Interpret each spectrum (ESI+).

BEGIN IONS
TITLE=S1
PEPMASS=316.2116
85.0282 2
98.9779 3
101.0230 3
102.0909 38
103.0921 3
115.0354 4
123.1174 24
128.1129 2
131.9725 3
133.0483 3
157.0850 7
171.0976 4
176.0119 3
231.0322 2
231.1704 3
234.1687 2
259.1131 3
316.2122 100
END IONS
Ion formula probably C16H30NO5+. This scan alone may not settle the call. Estimated probability 0.83. Retention 109 s.
Assigned peaks: 316.2122 precursor; 234.1687 C11H24NO4+ (C5H6O lost); 157.0850 C8H13O3+; 133.0483 C5H9O4+; 123.1174 C9H15+; 102.0909 C5H12NO+; 101.0230 C4H5O3+; 85.0282 C4H5O2+
Structure candidates, most likely first: Artemether, COC1OC2OC3(C)CCC4C(C)CCC(C1C)C24OO3 as [M+NH4]+ 7%; COC(=O)CCC(=O)OCCN1C(C)(C)CC(O)CC1(C)C as [M+H]+ 3%; something else 90%

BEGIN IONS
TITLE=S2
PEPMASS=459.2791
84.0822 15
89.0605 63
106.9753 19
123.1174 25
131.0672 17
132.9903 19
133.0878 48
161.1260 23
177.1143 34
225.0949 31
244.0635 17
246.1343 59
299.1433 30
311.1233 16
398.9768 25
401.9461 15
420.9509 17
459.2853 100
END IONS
Formula: undetermined. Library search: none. Retention 136 s.

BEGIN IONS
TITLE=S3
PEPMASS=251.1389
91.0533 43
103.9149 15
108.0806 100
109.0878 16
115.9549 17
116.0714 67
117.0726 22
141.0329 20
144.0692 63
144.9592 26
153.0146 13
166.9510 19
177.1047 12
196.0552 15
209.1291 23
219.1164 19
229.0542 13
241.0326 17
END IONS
[M+H]+ of C13H18N2O3; best candidate, uncertain: Lacosamide, COCC(NC(C)=O)C(=O)NCc1ccccc1. Retention 142 s.

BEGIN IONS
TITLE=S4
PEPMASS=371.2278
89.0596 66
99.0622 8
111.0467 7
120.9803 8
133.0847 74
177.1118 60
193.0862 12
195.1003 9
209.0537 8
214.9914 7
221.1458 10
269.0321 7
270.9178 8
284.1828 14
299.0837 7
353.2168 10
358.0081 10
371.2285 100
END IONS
Ion formula probably C16H35O9+. Estimated probability 0.78. Retention 121 s.
Assigned peaks: 371.2285 precursor; 353.2168 C16H33O8+ (H2O lost); 195.1003 C11H15O3+; 193.0862 C11H13O3+; 177.1118 C8H17O4+; 133.0847 C6H13O3+; 89.0596 C4H9O2+

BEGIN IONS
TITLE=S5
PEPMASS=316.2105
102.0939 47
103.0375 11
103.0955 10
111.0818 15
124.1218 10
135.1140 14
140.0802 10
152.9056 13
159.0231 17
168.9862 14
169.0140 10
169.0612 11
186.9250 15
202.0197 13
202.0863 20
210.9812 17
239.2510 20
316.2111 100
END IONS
Ion formula probably C16H30NO5+. This scan alone may not settle the call. Some main peaks are unassigned, so the spectrum may be mixed. Retention 111 s.

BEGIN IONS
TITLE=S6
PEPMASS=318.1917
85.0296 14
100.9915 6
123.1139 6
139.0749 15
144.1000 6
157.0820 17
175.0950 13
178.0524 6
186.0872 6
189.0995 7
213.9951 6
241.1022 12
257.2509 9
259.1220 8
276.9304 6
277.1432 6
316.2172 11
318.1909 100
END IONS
Ion formula probably C15H28NO6+. This scan alone may not settle the call. Retention 112 s.

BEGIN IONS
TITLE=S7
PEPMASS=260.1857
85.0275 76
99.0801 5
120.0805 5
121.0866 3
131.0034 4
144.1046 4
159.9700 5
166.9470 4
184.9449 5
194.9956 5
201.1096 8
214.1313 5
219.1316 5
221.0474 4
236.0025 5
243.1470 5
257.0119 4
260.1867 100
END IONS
Low-mass fragments fit 99.0801 C6H11O+. Formula: undetermined. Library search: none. Retention 142 s.

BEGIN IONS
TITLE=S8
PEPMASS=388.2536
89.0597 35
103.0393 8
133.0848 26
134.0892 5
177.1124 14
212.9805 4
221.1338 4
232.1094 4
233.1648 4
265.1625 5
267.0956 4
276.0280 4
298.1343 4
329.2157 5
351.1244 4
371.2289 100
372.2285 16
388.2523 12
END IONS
Composition C16H38NO9+; not identified further. This scan alone may not settle the call. Retention 121 s.

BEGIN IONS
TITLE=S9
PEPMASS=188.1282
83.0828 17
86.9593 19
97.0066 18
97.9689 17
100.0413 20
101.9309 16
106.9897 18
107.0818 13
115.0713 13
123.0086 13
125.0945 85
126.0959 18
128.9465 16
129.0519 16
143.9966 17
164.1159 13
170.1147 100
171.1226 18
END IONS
Ion formula probably C9H18NO3+. Some main peaks are unassigned, so the spectrum may be mixed. Retention 130 s.

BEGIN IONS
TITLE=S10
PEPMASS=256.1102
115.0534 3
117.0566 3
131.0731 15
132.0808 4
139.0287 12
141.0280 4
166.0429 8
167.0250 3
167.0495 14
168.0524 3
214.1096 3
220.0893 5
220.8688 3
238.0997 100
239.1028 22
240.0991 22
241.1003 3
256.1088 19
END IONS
[M+H]+ of C13H18ClNO2; best candidate, uncertain: Radafaxine, CC1NC(C)(C)COC1(O)c1cccc(Cl)c1. This scan alone may not settle the call. Estimated probability 0.52. Retention 140 s.
Assigned peaks: 256.1088 precursor; 238.0997 C13H17ClNO+ (H2O lost); 167.0495 C9H10ClN+•; 131.0731 C9H9N+•
Structure candidates for C13H18ClNO2 [M+H]+, most likely first: Radafaxine, CC1NC(C)(C)COC1(O)c1cccc(Cl)c1 52%; hydroxybupropion, CC(NC(C)(C)CO)C(=O)c1cccc(Cl)c1 24%; 2-(4-chlorophenyl)-3,5,5-trimethylmorpholin-2-ol, CC1NC(C)(C)COC1(O)c1ccc(Cl)cc1 4%; something else 20%

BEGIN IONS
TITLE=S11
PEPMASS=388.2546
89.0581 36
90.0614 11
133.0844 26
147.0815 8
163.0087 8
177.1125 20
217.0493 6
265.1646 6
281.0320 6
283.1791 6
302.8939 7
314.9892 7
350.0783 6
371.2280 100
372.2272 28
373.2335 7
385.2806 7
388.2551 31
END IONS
Composition C16H38NO9+; not identified further. This scan alone may not settle the call. Retention 120 s.

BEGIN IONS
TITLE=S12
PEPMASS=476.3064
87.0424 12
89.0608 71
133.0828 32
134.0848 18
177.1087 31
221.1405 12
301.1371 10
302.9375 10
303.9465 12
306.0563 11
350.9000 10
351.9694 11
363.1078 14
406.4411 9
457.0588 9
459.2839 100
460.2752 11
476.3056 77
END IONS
Ion formula probably C20H46NO11+. Retention 137 s.

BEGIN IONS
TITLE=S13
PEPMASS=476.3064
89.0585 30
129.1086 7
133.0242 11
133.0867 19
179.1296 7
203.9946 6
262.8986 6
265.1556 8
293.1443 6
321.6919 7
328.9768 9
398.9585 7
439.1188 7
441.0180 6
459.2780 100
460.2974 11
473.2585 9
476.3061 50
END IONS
Likely decaethylene glycol, OCCOCCOCCOCCOCCOCCOCCOCCOCCOCCO (C20H42O11, [M+NH4]+). This scan alone may not settle the call. Estimated probability 0.79. Retention 138 s.
Assigned peaks: 476.3061 precursor; 459.2780 C20H43O11+ (NH3 lost); 89.0585 C4H9O2+ (*CCOCCO)
Structure candidates for C20H42O11 [M+NH4]+, most likely first: decaethylene glycol, OCCOCCOCCOCCOCCOCCOCCOCCOCCOCCO 79%; something else 21%

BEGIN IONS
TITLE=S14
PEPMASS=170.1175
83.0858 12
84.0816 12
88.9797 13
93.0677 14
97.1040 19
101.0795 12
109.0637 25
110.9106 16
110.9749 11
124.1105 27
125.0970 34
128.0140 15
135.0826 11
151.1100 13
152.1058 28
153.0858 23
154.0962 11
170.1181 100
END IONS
Ion formula probably C9H16NO2+. Retention 127 s.

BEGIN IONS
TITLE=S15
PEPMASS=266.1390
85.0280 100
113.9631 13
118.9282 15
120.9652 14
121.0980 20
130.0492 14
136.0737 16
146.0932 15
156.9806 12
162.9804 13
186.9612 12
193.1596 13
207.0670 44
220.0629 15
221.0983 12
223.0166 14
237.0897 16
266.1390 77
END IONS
Ion formula probably C14H20NO4+. Retention 111 s.

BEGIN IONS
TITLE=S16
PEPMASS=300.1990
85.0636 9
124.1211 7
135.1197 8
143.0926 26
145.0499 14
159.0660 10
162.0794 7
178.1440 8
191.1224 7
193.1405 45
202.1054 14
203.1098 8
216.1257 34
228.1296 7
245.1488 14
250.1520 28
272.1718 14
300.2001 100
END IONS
Formula: undetermined. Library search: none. Retention 119 s.

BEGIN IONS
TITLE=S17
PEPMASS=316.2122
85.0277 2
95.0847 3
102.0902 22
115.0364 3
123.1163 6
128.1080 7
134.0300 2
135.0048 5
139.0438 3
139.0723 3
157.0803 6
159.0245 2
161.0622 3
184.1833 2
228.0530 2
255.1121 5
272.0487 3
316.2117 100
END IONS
Ion formula probably C16H30NO5+. This scan alone may not settle the call. Retention 110 s.

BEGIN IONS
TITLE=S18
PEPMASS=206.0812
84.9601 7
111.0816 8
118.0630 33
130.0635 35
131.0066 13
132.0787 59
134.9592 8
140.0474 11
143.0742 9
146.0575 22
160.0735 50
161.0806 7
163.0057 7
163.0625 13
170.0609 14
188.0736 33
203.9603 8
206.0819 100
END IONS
Composition C11H12NO3+; not identified further. This scan alone may not settle the call. Retention 144 s.

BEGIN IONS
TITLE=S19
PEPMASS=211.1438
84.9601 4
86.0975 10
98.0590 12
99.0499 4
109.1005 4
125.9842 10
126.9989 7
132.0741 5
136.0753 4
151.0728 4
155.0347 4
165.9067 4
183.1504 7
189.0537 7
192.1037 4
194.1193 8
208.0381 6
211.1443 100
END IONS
Composition C11H19N2O2+; not identified further. Retention 134 s.

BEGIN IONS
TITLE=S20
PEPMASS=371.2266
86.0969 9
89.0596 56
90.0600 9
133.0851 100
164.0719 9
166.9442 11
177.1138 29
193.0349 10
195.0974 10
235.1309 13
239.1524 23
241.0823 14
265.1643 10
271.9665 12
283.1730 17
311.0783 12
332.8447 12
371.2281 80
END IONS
Ion formula probably C16H35O9+. Estimated probability 0.57. Retention 120 s.
Assigned peaks: 371.2281 precursor; 265.1643 C12H25O6+; 133.0851 C6H13O3+; 89.0596 C4H9O2+

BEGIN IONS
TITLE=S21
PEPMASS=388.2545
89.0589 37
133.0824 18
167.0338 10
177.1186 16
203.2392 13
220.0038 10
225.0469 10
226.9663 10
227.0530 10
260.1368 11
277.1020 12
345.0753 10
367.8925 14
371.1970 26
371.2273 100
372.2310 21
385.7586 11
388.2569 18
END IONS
Composition C16H38NO9+; not identified further. This scan alone may not settle the call. Retention 119 s.

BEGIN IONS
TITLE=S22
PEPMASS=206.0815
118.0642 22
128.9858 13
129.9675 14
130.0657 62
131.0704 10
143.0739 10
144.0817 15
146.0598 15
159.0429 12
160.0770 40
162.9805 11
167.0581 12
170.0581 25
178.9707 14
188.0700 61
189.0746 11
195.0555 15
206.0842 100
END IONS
Precursor loses H2O to 188.0700, C2H4O2 to 146.0598. Formula: undetermined. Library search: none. Retention 143 s.

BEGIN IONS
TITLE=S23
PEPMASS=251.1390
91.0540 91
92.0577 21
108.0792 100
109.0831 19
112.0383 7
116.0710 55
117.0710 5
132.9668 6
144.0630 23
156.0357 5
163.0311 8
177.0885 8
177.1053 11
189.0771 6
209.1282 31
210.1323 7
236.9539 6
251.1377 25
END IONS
Composition C13H19N2O3+; not identified further. Likely class: Carboxylic acids and derivatives. This scan alone may not settle the call. Estimated probability 0.97. Retention 141 s.
Assigned peaks: 251.1377 precursor; 209.1282 C11H17N2O2+ (C2H2O lost); 116.0710 C5H10NO2+; 112.0383 C5H6NO2+; 91.0540 C7H7+

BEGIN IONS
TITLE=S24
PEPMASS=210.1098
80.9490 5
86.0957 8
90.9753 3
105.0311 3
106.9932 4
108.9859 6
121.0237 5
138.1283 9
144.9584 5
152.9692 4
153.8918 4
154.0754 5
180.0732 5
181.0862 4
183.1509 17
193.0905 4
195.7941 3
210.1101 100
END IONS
Ion formula probably C9H17NNaO3+. This scan alone may not settle the call. Retention 128 s.

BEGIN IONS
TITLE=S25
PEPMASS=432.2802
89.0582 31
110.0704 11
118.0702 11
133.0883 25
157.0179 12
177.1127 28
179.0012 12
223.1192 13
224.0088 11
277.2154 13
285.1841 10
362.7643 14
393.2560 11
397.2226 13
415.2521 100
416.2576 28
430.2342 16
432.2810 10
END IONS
Composition C18H42NO10+; not identified further. This scan alone may not settle the call. Retention 129 s.

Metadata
Species: Homo sapiens
Acquired on: maXis 4G
Preparation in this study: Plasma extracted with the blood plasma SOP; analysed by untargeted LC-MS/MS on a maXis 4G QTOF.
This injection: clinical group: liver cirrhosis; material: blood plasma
Dataset: Nobel twin study blood plasma
Tags: blood, serum, twins, NAFLD, Cirrhosis
